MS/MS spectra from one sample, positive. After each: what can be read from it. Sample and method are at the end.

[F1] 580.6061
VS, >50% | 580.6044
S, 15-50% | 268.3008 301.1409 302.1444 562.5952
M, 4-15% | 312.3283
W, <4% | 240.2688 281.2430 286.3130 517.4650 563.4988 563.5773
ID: Ion formula probably C38H78NO2+. A better scan would help confirm this. tR 511 s.

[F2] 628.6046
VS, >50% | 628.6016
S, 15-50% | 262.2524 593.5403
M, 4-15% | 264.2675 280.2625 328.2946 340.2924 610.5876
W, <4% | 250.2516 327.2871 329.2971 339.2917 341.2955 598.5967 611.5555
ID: Composition C42H78NO2+; not identified further. A better scan would help confirm this. tR 488 s.

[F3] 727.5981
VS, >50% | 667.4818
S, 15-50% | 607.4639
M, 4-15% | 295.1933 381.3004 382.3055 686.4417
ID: Ion formula probably C45H79N2O5+. Another ion of the same compound would help confirm this. Some main peaks are unassigned, so the spectrum may be mixed. tR 473 s.

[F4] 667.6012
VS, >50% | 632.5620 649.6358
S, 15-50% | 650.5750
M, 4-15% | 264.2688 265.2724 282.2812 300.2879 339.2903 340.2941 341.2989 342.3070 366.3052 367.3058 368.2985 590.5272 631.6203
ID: Composition C40H79N2O5+; not identified further. Another ion of the same compound would help confirm this. tR 494 s.

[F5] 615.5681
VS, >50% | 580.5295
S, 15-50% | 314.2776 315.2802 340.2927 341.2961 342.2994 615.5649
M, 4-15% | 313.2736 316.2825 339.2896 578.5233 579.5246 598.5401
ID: Losses from the precursor: NH3 to 598.5401, H2O + NH3 to 580.5295. Candidate ion formulas, none certain: C36H75N2O5+ 0.76. The first would be C36H71NO5 as [M+NH4]+. If C36H75N2O5+: assigned ions: 598.5401 C36H72NO5+, 580.5295 C36H70NO4+, 342.2994 C20H40NO3+, 315.2802 C21H35N2+, 313.2736 C19H37O3+. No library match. tR 478 s.

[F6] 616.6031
VS, >50% | 616.6040 [C41H78NO2+ precursor]
S, 15-50% | 250.2526 [C17H32N+]
M, 4-15% | 236.2375 [C16H30N+] 264.2673 [C18H34N+] 598.5872
W, <4% | 238.2540 [C16H32N+] 268.2635 [C17H34NO+] 282.2816 581.5468 586.5929 [C40H76NO+ (loss of CH2O)]
ID: Tentatively the lipid Cer 41:2;O2 (C41H79NO3, [M+H-H2O]+). tR 496 s.

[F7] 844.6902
VS, >50% | 786.6050 [C44H84NO10+ (loss of C4H10)]
S, 15-50% | 184.0727 [C9H12O4+•] 659.5978 682.6315 [C42H84NO5+]
M, 4-15% | 664.6252 [C42H82NO4+] 785.5427
ID: C48H94NO10+; most likely C48H93NO10 as [M+H]+. No structure assigned. A better scan would help confirm this. tR 457 s.

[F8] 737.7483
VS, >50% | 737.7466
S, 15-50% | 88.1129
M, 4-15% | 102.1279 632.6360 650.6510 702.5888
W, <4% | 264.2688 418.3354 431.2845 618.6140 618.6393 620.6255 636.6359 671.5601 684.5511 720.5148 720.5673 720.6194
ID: Small ions: 102.1279 C6H16N+, 88.1129 C5H14N+. No confident formula. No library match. tR 520 s.

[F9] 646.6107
VS, >50% | 646.6130 [C42H80NO3+ precursor]
S, 15-50% | 264.2680 [C18H34N+] 628.6021 [C42H78NO2+ (loss of H2O)]
M, 4-15% | 252.2681 [C17H34N+] 616.6074
W, <4% | 282.2801 [C18H36NO+]
ID: C42H80NO3+; most likely C42H79NO3 as [M+H]+. No structure assigned. tR 465 s.

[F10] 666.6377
VS, >50% | 648.6269 [C42H82NO3+ (loss of H2O)]
S, 15-50% | 264.2697 [C18H34N+] 340.2956 341.2959 342.2975 551.5035 [C35H67O4+] 630.6215 [C42H80NO2+ (loss of 2 H2O)] 631.5510 649.5608
M, 4-15% | 252.2700 [C17H34N+] 282.2803 [C18H36NO+] 290.2600 339.2903 [C21H39O3+] 343.3050 364.2924 498.2838 610.4160 618.6197 [C41H80NO2+ (loss of CH4O2)]
ID: Tentatively the lipid Cer 42:1;O3 (C42H83NO4, [M+H]+). tR 479 s.

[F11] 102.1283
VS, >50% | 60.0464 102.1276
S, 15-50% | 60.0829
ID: Ion formula probably C6H16N+. tR 467 s.

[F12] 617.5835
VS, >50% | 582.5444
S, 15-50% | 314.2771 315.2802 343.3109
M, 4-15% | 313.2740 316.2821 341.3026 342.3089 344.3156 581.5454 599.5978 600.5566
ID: Losses from the precursor: H2O + NH3 to 582.5444. Candidate ion formulas, none certain: C36H77N2O5+ 0.58. If C36H77N2O5+: peaks explained: 600.5566 C36H74NO5+, 582.5444 C36H72NO4+, 344.3156 C20H42NO3+, 315.2802 C21H35N2+, 313.2740 C19H37O3+. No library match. tR 504 s.

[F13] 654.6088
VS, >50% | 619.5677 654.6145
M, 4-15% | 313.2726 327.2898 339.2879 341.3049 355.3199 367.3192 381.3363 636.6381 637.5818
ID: Losses from the precursor: H2O + NH3 to 619.5677. No confident formula. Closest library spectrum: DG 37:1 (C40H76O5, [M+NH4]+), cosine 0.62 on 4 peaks; too weak to name it. tR 517 s.

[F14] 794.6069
VS, >50% | 794.6049 [C46H85NO7P+ precursor]
S, 15-50% | 361.2763 653.5537 [C43H73O4+]
M, 4-15% | 434.3408
W, <4% | 132.1369 264.2638 336.3634 [C23H46N+] 349.3402 484.2805 [C25H43NO6P+] 508.3740 [C26H55NO6P+] 603.5238 614.6303 651.5112 [C39H72O5P+] 735.5771
ID: Ion formula probably C46H85NO7P+. tR 484 s.

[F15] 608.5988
VS, >50% | 590.5881 [C39H76NO2+ (loss of H2O)]
S, 15-50% | 236.2371 [C16H30N+] 608.5981 [C39H78NO3+ precursor]
M, 4-15% | 250.2531 [C17H32N+] 254.2470 [C16H32NO+] 264.2689 [C18H34N+] 572.5748 [C39H74NO+ (loss of 2 H2O)]
ID: Tentatively the lipid Cer 39:1;O2 (C39H77NO3, [M+H]+). tR 496 s.

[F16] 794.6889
VS, >50% | 794.6869 [C48H92NO7+ precursor]
M, 4-15% | 264.2678 [C18H34N+] 494.3940 [C30H54O5+•] 495.4001 614.6230 [C42H80NO+] 653.5540
W, <4% | 132.1379 [C7H18NO+] 282.2880 493.3771 495.3594 521.4501 577.5295 603.5435 605.5488 [C39H73O4+] 632.6193 632.6548 759.6578 792.1552
ID: Probably HexCer 42:1;O2, C48H93NO8, as [M+H-H2O]+. tR 505 s.

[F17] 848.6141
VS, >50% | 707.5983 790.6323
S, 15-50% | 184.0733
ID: Ion formula probably C49H87NO8P+. tR 459 s.

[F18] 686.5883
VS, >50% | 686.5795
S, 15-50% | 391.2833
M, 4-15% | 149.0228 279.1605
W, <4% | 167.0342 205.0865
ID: Candidate ion formulas, none certain: C40H81NO5P+ 0.18. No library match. tR 512 s.

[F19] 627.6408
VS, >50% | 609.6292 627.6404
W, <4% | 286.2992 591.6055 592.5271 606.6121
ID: Losses from the precursor: H2O to 609.6292. Candidate ion formulas, none certain: C39H83N2O3+ 0.88. The first would be C39H82N2O3 as [M+H]+. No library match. tR 519 s.

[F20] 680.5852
VS, >50% | 381.3006 [C23H41O4+] 680.5840 [C41H78NO6+ precursor]
S, 15-50% | 603.5363 [C39H71O4+ (loss of C2H7NO2)] 663.4546
M, 4-15% | 265.2524 [C18H33O+] 551.3291 607.3930 663.5562 [C41H75O6+ (loss of NH3)]
ID: Ion formula probably C41H78NO6+. tR 509 s.

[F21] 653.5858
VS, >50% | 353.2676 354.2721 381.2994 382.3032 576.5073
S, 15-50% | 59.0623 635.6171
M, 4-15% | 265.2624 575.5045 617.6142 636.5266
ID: Composition C42H78NaO3+; not identified further. Another ion of the same compound would help confirm this. Some main peaks are unassigned, so the spectrum may be mixed. tR 479 s.

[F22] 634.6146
VS, >50% | 616.6038 [C41H78NO2+ (loss of H2O)]
S, 15-50% | 250.2533 [C17H32N+] 264.2693 [C18H34N+] 598.5939 [C41H76NO+ (loss of 2 H2O)] 634.6149 [C41H80NO3+ precursor]
M, 4-15% | 268.2641 [C17H34NO+] 586.5916 [C40H76NO+ (loss of CH4O2)]
ID: C41H80NO3+; most likely C41H79NO3 as [M+H]+. No structure assigned. Class: Sphingolipids. tR 494 s.

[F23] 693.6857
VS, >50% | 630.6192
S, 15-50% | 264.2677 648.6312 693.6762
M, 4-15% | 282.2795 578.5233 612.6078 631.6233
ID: Reads as inorganic or metal-containing ion. tR 509 s.

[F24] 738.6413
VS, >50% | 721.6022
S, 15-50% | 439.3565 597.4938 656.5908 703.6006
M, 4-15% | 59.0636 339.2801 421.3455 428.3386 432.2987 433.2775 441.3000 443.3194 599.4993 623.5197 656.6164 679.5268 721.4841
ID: Ion formula probably C48H84NO4+. tR 499 s.

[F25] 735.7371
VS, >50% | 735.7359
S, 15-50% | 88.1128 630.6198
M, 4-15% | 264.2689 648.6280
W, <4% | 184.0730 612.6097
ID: Small ions: 88.1128 C5H14N+. Candidate ion formulas, none certain: C47H95N2O3+ 0.19. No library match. tR 509 s.

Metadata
Sample origin: Homo sapiens
Genotype: PNPLA3 wild type overexpression
Treatment: BSA-oleate
Strain: HuH-7_Lok
Medium: delipidated serum DMEM
Dose: 200 µM oleate for 24 h
Material: HuH-7_Lok liver cell line cells
Title: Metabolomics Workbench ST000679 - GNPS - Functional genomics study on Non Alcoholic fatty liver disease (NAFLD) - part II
